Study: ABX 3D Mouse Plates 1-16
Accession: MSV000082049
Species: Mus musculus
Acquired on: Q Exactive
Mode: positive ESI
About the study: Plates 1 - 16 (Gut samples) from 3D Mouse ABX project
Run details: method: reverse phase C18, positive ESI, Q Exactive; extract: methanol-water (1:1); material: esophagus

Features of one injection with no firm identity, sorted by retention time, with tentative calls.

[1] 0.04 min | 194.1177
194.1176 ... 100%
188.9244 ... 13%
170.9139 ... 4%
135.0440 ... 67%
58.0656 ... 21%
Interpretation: Tentatively (4-carboxyphenyl)methyl-trimethylazanium, C[N+](C)(C)Cc1ccc(C(=O)O)cc1 or a related isomer (C11H16NO2, [M]+). Likely class: Benzene and substituted derivatives.
Candidates for C11H16NO2 [M]+, with the chance of each: (4-carboxyphenyl)methyl-trimethylazanium, C[N+](C)(C)Cc1ccc(C(=O)O)cc1 (0.39); (3-carboxyphenyl)methyl-trimethylazanium, C[N+](C)(C)Cc1cccc(C(=O)O)c1 (0.03); not listed (0.58)
Fragment ions: 58.0656 = C3H8N+; 135.0440 = C8H7O2+; 194.1176 = C11H16NO2+ (precursor)

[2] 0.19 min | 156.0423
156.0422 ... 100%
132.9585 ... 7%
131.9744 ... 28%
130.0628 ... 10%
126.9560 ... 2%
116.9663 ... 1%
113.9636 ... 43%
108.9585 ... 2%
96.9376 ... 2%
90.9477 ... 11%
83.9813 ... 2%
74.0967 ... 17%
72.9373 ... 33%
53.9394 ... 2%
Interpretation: Reads as inorganic or metal-containing ion. This scan alone may not settle the call.

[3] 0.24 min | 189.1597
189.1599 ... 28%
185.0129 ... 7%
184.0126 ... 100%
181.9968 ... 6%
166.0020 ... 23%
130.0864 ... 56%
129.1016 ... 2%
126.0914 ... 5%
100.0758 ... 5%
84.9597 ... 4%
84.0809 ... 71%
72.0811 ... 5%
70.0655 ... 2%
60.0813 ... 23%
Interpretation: Ion formula C9H21N2O2+; adduct and structure open. Likely class: Carboxylic acids and derivatives.
Fragment ions: 60.0813 = C3H10N+; 72.0811 = C4H10N+; 84.0809 = C5H10N+; 100.0758 = C5H10NO+; 126.0914 = C7H12NO+; 130.0864 = C6H12NO2+; 189.1599 = C9H21N2O2+ (precursor)

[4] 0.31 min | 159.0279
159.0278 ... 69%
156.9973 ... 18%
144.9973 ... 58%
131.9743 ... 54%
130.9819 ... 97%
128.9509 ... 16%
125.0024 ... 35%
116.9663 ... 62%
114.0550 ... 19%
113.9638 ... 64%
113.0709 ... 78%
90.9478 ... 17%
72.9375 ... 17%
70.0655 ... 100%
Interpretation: Reads as inorganic or metal-containing ion. This scan alone may not settle the call.

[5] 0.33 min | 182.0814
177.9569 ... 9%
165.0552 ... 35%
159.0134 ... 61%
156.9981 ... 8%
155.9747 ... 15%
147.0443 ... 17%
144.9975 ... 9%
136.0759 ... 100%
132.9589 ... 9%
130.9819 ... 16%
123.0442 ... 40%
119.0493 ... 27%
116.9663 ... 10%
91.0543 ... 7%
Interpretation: [M+H]+ of C9H11NO3, probably Tyrosine, NC(Cc1ccc(O)cc1)C(=O)O. Likely class: Carboxylic acids and derivatives.
Candidates for C9H11NO3 [M+H]+, with the chance of each: Tyrosine, NC(Cc1ccc(O)cc1)C(=O)O (0.87); not listed (0.13)
Fragment ions: 91.0543 = C7H7+ benzyl/tropylium; 119.0493 = C8H7O+; 123.0442 = C7H7O2+; 136.0759 = C8H10NO+ tyrosine immonium; 147.0443 = C9H7O2+; 165.0552 = C9H9O3+

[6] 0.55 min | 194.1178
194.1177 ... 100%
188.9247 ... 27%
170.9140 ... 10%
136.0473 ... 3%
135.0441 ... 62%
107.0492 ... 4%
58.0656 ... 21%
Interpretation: Tentatively (4-carboxyphenyl)methyl-trimethylazanium, C[N+](C)(C)Cc1ccc(C(=O)O)cc1 or a related isomer (C11H16NO2, [M]+). Likely class: Benzene and substituted derivatives.
Candidates for C11H16NO2 [M]+, with the chance of each: (4-carboxyphenyl)methyl-trimethylazanium, C[N+](C)(C)Cc1ccc(C(=O)O)cc1 (0.43); (3-carboxyphenyl)methyl-trimethylazanium, C[N+](C)(C)Cc1cccc(C(=O)O)c1 (0.03); not listed (0.54)
Fragment ions: 58.0656 = C3H8N+; 107.0492 = C7H7O+; 135.0441 = C8H7O2+; 194.1177 = C11H16NO2+ (precursor)

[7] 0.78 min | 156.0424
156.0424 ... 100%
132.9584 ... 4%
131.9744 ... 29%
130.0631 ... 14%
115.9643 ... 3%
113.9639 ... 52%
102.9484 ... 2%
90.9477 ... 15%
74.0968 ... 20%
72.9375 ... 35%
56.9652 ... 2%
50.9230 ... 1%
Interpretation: Reads as inorganic or metal-containing ion. This scan alone may not settle the call.

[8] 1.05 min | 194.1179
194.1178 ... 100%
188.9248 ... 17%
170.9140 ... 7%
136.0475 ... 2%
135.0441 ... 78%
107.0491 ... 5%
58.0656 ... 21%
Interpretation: Tentatively (4-carboxyphenyl)methyl-trimethylazanium, C[N+](C)(C)Cc1ccc(C(=O)O)cc1 or a related isomer (C11H16NO2, [M]+). Likely class: Benzene and substituted derivatives.
Candidates for C11H16NO2 [M]+, with the chance of each: (4-carboxyphenyl)methyl-trimethylazanium, C[N+](C)(C)Cc1ccc(C(=O)O)cc1 (0.43); (3-carboxyphenyl)methyl-trimethylazanium, C[N+](C)(C)Cc1cccc(C(=O)O)c1 (0.03); not listed (0.54)
Fragment ions: 58.0656 = C3H8N+; 107.0491 = C7H7O+; 135.0441 = C8H7O2+; 194.1178 = C11H16NO2+ (precursor)
